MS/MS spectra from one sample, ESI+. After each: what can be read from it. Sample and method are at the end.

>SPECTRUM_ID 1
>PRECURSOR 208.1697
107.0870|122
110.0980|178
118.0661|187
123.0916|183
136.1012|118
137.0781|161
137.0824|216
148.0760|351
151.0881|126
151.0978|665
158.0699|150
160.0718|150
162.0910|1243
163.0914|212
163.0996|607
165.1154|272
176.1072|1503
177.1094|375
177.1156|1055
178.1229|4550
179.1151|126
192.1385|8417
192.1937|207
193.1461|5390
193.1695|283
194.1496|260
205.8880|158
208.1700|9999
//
Tentative composition C13H22NO+. Observed at 23.5 min. Energy setting: 15.
Candidates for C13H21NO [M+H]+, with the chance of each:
  CC(C)(C)c1ccc(O)c(C(C)(C)C)n1 (in silico), p=13%
  none of these, p=87%
Peak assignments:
  208.1700 C13H22NO+ (precursor)
  193.1461 C12H19NO+•
  192.1385 C12H18NO+ (CH4 lost)
  178.1229 C11H16NO+ (C2H6 lost)

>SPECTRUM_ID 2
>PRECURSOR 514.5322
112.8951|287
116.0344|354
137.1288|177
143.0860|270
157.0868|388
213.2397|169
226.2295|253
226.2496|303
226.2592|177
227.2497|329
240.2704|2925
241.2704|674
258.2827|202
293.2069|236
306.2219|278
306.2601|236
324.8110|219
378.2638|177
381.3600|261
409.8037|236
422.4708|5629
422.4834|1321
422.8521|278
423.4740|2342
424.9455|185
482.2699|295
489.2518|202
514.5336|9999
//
Tentative composition C36H68N+. Observed at 23.2 min. Energy setting: 15.

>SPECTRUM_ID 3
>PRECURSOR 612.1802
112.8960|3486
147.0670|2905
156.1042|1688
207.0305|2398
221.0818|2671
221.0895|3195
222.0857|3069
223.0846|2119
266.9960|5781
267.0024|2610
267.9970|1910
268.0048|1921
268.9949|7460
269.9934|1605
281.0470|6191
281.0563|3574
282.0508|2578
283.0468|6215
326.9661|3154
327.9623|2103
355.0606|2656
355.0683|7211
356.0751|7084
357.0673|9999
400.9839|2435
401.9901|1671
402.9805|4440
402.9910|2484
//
Reads as siloxane background ion. A better scan would help confirm this. Observed at 23.6 min. Energy setting: 15.

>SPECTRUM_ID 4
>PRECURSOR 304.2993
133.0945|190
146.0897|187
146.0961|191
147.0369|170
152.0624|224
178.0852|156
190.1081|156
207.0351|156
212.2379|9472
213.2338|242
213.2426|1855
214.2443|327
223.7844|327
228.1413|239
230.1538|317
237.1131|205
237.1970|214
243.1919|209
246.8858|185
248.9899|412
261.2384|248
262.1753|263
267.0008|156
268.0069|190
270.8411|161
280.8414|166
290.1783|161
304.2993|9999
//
[M]+ of C21H38N; a weak lead is Benzododecinium, CCCCCCCCCCCC[N+](C)(C)Cc1ccccc1 or something close to it. Likely class: Benzene and substituted derivatives. Observed at 23.0 min. Energy setting: 15.
Candidates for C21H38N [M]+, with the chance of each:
  Benzododecinium, CCCCCCCCCCCC[N+](C)(C)Cc1ccccc1, p=58%
  none of these, p=42%
Peak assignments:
  304.2993 C21H38N+ (precursor)
  212.2379 C14H30N+ (C7H8 lost)

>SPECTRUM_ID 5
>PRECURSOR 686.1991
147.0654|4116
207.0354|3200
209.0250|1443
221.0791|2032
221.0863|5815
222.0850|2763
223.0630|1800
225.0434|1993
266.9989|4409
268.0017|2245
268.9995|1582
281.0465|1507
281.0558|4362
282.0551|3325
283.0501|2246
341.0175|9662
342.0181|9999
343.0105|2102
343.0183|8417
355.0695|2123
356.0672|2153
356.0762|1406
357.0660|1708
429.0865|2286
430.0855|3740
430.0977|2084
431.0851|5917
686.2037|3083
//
Reads as siloxane background ion. Observed at 24.0 min. Energy setting: 15.

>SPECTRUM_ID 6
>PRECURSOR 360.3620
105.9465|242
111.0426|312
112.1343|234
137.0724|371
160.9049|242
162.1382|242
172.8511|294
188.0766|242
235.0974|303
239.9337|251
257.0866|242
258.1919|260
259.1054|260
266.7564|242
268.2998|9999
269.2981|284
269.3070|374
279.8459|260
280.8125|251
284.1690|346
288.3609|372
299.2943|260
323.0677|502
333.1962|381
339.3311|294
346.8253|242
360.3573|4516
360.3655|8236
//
[M]+ of C25H46N; a weak lead is Cetalkonium, CCCCCCCCCCCCCCCC[N+](C)(C)Cc1ccccc1 or something close to it. Likely class: Benzene and substituted derivatives. Observed at 23.9 min. Energy setting: 15.
Candidates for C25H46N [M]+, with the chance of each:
  Cetalkonium, CCCCCCCCCCCCCCCC[N+](C)(C)Cc1ccccc1, p=58%
  benzyl-diethyl-tetradecylazanium, CCCCCCCCCCCCCC[N+](CC)(CC)Cc1ccccc1, p=4%
  none of these, p=38%
Peak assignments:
  360.3655 C25H46N+ (precursor)
  268.2998 C18H38N+ (C7H8 lost)

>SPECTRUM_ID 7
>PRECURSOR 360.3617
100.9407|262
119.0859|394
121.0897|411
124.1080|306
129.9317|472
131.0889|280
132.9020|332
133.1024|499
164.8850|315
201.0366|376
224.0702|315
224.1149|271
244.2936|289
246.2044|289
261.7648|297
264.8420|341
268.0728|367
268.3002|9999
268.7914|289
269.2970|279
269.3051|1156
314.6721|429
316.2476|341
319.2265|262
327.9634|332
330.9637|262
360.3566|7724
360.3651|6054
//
Formula candidates: C25H46N+, score 0.26. Observed at 24.1 min. Energy setting: 15.

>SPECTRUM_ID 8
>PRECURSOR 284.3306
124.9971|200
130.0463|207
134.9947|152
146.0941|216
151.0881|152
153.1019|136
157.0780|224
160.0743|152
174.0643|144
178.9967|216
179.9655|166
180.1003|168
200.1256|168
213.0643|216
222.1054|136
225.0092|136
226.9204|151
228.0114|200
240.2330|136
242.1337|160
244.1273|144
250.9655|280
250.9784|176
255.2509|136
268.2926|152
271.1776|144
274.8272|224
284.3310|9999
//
Tentative composition C19H42N+. Observed at 23.2 min. Energy setting: 15.

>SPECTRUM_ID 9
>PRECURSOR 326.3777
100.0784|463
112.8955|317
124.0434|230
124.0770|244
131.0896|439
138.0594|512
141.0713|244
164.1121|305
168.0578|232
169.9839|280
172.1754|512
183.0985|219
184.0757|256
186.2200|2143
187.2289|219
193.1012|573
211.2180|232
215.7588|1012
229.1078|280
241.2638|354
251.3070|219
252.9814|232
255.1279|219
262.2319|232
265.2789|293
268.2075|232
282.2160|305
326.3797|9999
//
Tentative composition C22H48N+. Observed at 22.9 min. Energy setting: 15.

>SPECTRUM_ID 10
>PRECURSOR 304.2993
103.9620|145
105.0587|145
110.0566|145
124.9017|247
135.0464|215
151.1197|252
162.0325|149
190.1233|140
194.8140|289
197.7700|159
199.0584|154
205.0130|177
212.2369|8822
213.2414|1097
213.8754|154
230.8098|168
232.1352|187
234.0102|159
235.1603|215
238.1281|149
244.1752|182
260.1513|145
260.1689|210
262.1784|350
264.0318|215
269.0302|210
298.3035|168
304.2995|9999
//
[M]+ of C21H38N; a weak lead is Benzododecinium, CCCCCCCCCCCC[N+](C)(C)Cc1ccccc1 or something close to it. Likely class: Benzene and substituted derivatives. Observed at 22.7 min. Energy setting: 15.
Candidates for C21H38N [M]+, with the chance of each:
  Benzododecinium, CCCCCCCCCCCC[N+](C)(C)Cc1ccccc1, p=52%
  none of these, p=48%
Peak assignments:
  304.2995 C21H38N+ (precursor)
  212.2369 C14H30N+ (C7H8 lost)

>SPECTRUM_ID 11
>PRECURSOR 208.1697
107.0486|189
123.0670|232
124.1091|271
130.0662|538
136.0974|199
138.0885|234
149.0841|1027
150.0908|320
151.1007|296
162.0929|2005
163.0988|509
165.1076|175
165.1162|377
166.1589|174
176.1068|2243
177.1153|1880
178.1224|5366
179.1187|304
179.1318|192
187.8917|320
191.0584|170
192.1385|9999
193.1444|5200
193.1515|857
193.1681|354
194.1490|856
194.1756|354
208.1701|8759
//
Tentative composition C13H22NO+. This spectrum alone may not be enough to confirm it. Observed at 23.0 min. Energy setting: 15.
Peak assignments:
  208.1701 C13H22NO+ (precursor)
  192.1385 C12H18NO+ (CH4 lost)
  178.1224 C11H16NO+ (C2H6 lost)

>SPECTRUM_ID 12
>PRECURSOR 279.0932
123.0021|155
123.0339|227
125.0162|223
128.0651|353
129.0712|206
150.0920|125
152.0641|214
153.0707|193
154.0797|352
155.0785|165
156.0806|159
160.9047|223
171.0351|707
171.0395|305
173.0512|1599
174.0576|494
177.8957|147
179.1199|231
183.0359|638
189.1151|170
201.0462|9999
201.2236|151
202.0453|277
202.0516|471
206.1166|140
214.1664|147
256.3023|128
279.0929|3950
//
Tentatively Triphenylphosphine oxide, O=P(c1ccccc1)(c1ccccc1)c1ccccc1 (C18H15OP, [M+H]+). Likely class: Benzene and substituted derivatives. A better scan would help confirm this. Observed at 23.6 min. Energy setting: 15.
Candidates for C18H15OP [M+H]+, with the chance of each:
  Triphenylphosphine oxide, O=P(c1ccccc1)(c1ccccc1)c1ccccc1, p=69%
  none of these, p=31%
Peak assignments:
  279.0929 C18H16OP+ (precursor)
  201.0462 C12H10OP+ (C6H6 lost)

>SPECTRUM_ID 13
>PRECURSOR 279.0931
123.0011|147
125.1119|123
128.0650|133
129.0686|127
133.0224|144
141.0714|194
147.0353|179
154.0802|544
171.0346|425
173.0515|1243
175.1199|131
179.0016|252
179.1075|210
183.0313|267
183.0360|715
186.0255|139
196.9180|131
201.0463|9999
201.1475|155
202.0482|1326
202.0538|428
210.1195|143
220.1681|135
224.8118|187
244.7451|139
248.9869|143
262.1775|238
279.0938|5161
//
Tentatively Triphenylphosphine oxide, O=P(c1ccccc1)(c1ccccc1)c1ccccc1 (C18H15OP, [M+H]+). Likely class: Benzene and substituted derivatives. A better scan would help confirm this. Observed at 24.1 min. Energy setting: 15.
Candidates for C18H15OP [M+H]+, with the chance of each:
  Triphenylphosphine oxide, O=P(c1ccccc1)(c1ccccc1)c1ccccc1, p=70%
  none of these, p=30%
Peak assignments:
  279.0938 C18H16OP+ (precursor)
  201.0463 C12H10OP+ (C6H6 lost)

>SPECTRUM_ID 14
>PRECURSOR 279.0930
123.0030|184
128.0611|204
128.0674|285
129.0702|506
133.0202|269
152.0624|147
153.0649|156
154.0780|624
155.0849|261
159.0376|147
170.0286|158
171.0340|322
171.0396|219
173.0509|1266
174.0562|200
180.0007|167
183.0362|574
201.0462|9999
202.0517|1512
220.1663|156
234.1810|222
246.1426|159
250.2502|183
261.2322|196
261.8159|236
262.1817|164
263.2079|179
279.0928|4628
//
Tentatively Triphenylphosphine oxide, O=P(c1ccccc1)(c1ccccc1)c1ccccc1 (C18H15OP, [M+H]+). A better scan would help confirm this. Observed at 23.3 min. Energy setting: 15.
Candidates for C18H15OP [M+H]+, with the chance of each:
  Triphenylphosphine oxide, O=P(c1ccccc1)(c1ccccc1)c1ccccc1, p=69%
  none of these, p=31%
Peak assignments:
  279.0928 C18H16OP+ (precursor)
  201.0462 C12H10OP+ (C6H6 lost)

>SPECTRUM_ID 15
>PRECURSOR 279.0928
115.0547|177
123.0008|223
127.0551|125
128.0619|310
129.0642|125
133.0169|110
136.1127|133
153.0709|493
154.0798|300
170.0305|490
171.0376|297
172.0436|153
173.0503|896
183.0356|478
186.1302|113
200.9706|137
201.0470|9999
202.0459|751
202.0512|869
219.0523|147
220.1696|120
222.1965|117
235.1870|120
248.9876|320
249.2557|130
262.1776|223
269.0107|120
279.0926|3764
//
Tentatively Triphenylphosphine oxide, O=P(c1ccccc1)(c1ccccc1)c1ccccc1 (C18H15OP, [M+H]+). Likely class: Benzene and substituted derivatives. A better scan would help confirm this. Observed at 23.1 min. Energy setting: 15.
Candidates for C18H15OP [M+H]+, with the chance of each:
  Triphenylphosphine oxide, O=P(c1ccccc1)(c1ccccc1)c1ccccc1, p=69%
  none of these, p=31%
Peak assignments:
  279.0926 C18H16OP+ (precursor)
  201.0470 C12H10OP+ (C6H6 lost)

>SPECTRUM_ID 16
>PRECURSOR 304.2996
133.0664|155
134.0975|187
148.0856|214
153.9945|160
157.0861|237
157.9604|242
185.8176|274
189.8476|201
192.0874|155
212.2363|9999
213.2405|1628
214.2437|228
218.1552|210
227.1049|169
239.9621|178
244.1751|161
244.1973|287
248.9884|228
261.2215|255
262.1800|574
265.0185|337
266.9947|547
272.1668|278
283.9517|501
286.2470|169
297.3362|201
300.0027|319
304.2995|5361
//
Ion formula C21H38N+; adduct and structure open. Observed at 24.1 min. Energy setting: 15.

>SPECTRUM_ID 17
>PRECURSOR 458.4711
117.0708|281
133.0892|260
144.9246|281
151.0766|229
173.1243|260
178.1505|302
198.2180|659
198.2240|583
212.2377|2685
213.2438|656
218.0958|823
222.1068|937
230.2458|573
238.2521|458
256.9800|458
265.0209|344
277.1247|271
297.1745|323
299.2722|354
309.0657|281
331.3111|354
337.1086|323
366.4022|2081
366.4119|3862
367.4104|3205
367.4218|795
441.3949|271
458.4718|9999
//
Ion C32H60N+, likely [M]+ of C32H60N; structure open. Observed at 24.0 min. Energy setting: 15.

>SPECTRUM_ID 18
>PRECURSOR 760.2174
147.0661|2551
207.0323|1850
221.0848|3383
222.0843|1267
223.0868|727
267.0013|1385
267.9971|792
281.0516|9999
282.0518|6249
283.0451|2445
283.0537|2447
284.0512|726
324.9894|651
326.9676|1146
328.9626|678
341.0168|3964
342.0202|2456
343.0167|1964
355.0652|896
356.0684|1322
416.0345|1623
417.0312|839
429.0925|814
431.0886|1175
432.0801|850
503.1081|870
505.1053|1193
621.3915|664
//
Reads as siloxane background ion. Observed at 23.3 min. Energy setting: 15.

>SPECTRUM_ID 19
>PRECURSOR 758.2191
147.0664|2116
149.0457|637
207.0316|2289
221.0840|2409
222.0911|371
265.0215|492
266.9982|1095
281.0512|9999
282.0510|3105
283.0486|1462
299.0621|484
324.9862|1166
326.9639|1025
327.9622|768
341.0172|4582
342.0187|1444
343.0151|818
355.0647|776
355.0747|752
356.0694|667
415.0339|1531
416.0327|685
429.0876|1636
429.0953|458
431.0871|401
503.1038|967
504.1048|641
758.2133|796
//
Reads as siloxane background ion. Observed at 23.8 min. Energy setting: 15.

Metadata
Instrument: Waters SYNAPT G2-S
